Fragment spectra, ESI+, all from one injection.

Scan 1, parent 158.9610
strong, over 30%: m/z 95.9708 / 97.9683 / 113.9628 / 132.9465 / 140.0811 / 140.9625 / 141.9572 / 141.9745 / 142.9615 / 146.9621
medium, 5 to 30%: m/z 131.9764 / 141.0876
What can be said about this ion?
Best ion formula, uncertain: CH5O5P2+. Another ion of the same compound would help confirm this. Retention time: 0.8 min.

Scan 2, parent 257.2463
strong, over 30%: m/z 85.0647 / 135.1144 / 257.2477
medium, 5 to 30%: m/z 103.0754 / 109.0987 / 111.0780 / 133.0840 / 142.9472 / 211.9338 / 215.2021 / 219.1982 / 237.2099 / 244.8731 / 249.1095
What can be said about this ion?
Best ion formula, uncertain: C16H33O2+. A better scan would help confirm this. Much of the strong signal is not assigned to this ion. Retention time: 0.8 min.

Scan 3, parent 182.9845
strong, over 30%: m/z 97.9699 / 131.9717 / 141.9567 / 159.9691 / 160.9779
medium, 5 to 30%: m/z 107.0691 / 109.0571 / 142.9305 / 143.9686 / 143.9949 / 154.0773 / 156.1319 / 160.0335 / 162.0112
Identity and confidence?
Reads as inorganic or metal-containing ion. A better scan would help confirm this. Confidence 0.78. Retention time: 0.9 min.

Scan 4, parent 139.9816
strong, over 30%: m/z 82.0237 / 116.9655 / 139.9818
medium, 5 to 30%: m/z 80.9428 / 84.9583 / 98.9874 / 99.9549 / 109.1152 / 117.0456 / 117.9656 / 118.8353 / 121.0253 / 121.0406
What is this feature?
Reads as inorganic or metal-containing ion. A better scan would help confirm this. Confidence 0.75. Retention time: 0.9 min.

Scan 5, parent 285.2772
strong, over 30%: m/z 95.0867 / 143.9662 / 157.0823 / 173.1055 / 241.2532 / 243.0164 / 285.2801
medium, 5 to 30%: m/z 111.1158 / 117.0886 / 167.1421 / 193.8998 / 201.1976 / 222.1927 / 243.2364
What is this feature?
Best ion formula, uncertain: C18H37O2+. A better scan would help confirm this. Much of the strong signal is not assigned to this ion. Retention time: 0.9 min.

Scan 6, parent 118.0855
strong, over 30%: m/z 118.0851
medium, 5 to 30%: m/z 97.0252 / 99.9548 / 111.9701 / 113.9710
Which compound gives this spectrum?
Best ion formula, uncertain: C5H12NO2+. A better scan would help confirm this. Retention time: 0.9 min.

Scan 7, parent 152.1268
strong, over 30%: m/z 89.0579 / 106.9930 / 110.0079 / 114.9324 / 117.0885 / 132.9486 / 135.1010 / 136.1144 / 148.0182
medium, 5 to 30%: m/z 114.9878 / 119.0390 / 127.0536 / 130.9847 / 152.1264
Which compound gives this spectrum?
Best ion formula, uncertain: C6H18NO3+. A better scan would help confirm this. Much of the strong signal is not assigned to this ion. Retention time: 1.0 min.

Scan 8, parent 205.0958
strong, over 30%: m/z 146.0586 [C9H8NO+ (loss of C2H5NO)] / 188.0701 [C11H10NO2+ (loss of NH3)] / 205.0965 [precursor]
medium, 5 to 30%: m/z 91.0518 / 118.0647 [C8H8N+ (loss of C3H5NO2)] / 123.0809 [C8H11O+ (loss of C3H2N2O)] / 135.1165 / 144.0792 [C10H10N+ (loss of CH3NO2)] / 145.9263 / 159.0910 [C10H11N2+ (loss of CH2O2)] / 162.0034 / 163.9389 / 170.0639 / 186.9576
What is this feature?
Ion C11H13N2O2+, likely [M+H]+ of C11H12N2O2; structure open. Confidence 0.72. Retention time: 1.0 min.
Ranked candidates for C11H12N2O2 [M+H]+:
- Tryptophan, NC(Cc1c[nH]c2ccccc12)C(=O)O 0.24
- none of these 0.76

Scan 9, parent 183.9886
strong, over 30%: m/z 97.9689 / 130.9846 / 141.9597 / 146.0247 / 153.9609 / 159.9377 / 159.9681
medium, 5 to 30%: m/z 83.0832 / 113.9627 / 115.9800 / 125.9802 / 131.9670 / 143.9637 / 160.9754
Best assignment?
Reads as inorganic or metal-containing ion. A better scan would help confirm this. Confidence 0.76. Retention time: 1.1 min.

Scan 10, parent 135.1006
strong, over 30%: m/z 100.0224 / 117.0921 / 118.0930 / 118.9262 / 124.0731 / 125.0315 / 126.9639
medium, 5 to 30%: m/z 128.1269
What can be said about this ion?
Best ion formula, uncertain: C6H15O3+. A better scan would help confirm this. Much of the strong signal is not assigned to this ion. Retention time: 1.1 min.

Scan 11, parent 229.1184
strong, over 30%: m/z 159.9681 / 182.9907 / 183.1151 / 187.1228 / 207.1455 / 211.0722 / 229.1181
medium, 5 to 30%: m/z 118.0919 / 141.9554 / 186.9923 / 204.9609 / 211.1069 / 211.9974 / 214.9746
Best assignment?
The ion is C10H17N2O4+. A better scan would help confirm this. Much of the strong signal is not assigned to this ion. Retention time: 1.2 min.

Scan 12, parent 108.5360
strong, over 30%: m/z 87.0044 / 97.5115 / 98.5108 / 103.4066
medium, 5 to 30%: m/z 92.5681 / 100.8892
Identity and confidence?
Reads as inorganic or metal-containing ion. A better scan would help confirm this. Confidence 0.77. Retention time: 1.3 min.

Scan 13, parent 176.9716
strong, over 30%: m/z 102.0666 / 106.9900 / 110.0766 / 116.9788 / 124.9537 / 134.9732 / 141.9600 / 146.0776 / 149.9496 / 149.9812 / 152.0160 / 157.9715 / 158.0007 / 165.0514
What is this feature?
Best ion formula, uncertain: CH7O6P2+. Much of the strong signal is not assigned to this ion. Retention time: 1.3 min.

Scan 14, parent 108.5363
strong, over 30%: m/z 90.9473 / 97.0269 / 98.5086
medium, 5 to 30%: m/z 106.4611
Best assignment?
Reads as inorganic or metal-containing ion. A better scan would help confirm this. Confidence 0.77. Retention time: 1.4 min.

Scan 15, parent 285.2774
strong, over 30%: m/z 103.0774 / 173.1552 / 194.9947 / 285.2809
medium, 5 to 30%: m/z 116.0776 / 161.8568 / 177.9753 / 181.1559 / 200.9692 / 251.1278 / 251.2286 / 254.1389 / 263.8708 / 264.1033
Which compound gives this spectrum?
Best ion formula, uncertain: C18H37O2+. A better scan would help confirm this. Much of the strong signal is not assigned to this ion. Retention time: 1.4 min.

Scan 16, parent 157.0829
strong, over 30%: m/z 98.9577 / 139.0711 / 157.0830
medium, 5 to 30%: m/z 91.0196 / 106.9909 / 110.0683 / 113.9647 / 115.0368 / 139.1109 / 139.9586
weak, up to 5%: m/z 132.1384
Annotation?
Best ion formula, uncertain: C6H14NaO3+. Another ion of the same compound would help confirm this. Retention time: 1.5 min.

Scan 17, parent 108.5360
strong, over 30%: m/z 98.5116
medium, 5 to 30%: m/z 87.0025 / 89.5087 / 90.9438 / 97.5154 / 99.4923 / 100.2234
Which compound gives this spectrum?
Reads as inorganic or metal-containing ion. A better scan would help confirm this. Confidence 0.78. Retention time: 1.5 min.

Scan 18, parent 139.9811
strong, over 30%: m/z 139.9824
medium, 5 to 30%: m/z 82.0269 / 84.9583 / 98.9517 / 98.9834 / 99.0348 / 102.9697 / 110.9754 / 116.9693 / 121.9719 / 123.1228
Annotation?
Reads as inorganic or metal-containing ion. A better scan would help confirm this. Confidence 0.69. Retention time: 1.5 min.

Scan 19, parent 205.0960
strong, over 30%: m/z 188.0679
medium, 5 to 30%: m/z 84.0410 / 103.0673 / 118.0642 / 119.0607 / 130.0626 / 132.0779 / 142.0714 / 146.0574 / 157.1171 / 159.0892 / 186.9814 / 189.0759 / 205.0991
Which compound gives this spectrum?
The ion is C11H13N2O2+. A better scan would help confirm this. Retention time: 1.6 min.

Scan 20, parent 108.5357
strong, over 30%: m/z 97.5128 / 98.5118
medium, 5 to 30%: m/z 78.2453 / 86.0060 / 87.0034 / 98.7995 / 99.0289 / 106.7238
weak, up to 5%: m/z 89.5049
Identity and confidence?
Reads as inorganic or metal-containing ion. A better scan would help confirm this. Confidence 0.62. Retention time: 1.6 min.

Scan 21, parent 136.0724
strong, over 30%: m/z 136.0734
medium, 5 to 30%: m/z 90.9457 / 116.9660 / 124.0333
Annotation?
Best ion formula, uncertain: C6H11NNaO+. Another ion of the same compound would help confirm this. Retention time: 1.6 min.

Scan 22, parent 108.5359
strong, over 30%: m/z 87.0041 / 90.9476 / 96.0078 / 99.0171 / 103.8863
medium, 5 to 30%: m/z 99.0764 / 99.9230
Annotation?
Reads as inorganic or metal-containing ion. A better scan would help confirm this. Confidence 0.66. Retention time: 1.6 min.

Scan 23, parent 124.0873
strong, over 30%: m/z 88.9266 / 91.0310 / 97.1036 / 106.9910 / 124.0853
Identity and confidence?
Best ion formula, uncertain: C6H10N3+. A better scan would help confirm this. Much of the strong signal is not assigned to this ion. Retention time: 1.7 min.

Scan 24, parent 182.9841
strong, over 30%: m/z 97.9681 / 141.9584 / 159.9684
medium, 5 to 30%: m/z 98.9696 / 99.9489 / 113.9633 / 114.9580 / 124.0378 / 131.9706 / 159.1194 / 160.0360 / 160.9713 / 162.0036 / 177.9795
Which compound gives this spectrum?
Reads as inorganic or metal-containing ion. Confidence 0.80. Retention time: 1.7 min.

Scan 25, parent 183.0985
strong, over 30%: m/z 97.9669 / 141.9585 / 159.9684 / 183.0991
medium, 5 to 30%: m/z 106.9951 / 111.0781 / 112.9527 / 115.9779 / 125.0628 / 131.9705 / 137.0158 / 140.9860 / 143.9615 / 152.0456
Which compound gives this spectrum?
Reads as inorganic or metal-containing ion. A better scan would help confirm this. Confidence 0.77. Retention time: 1.8 min.

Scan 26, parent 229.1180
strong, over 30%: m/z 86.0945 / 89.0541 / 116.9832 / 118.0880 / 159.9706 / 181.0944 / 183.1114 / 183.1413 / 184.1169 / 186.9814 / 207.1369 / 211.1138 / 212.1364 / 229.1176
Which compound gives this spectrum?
The ion is C10H17N2O4+. A better scan would help confirm this. Much of the strong signal is not assigned to this ion. Retention time: 1.8 min.

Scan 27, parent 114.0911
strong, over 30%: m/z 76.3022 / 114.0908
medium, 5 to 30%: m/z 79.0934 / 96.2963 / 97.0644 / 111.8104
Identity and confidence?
The ion is C6H12NO+. A better scan would help confirm this. Retention time: 1.8 min.

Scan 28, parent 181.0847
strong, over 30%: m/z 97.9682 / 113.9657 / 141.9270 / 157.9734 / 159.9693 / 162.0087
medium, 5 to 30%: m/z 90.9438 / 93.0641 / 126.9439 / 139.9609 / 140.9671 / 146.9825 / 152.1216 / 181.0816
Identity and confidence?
Reads as inorganic or metal-containing ion. A better scan would help confirm this. Confidence 0.78. Retention time: 1.9 min.

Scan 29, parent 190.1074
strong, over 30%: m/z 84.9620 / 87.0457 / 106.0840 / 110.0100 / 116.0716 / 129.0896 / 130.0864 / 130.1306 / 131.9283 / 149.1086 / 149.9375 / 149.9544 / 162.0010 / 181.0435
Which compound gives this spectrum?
Best ion formula, uncertain: C8H16NO4+. Much of the strong signal is not assigned to this ion. Retention time: 1.9 min.

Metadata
Source: Homo sapiens
Acquired on: maXis
This injection: time: week 0; treatment: personal products before study; method: C18 positive ESI, maXis Q-TOF; material: skin swab, Face; clinical group: healthy
Title: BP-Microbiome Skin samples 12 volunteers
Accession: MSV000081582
